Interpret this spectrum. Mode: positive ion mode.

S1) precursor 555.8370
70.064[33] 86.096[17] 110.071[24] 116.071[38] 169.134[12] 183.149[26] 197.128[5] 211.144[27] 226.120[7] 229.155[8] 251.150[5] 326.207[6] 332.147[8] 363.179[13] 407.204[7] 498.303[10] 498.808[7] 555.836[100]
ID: Fragments with one fitting formula: 169.134 C9H17N2O+, 116.071 C5H10NO2+, 110.071 C5H8N3+, 86.096 C5H12N+. Possible markers: 110.071 (histidine immonium), 86.096 (leucine or isoleucine immonium). Retention 5.0 min.

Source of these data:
Organism: Burkholderia
Instrument: impact
Preparation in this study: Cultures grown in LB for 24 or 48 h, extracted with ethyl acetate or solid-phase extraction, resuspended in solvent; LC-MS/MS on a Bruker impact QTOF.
Medium: LB
Strain: Burkholderia ambifaria H14274
Time: 24 h
Extract: solid-phase extraction
Dataset: Burkholderia trimethoprim LB
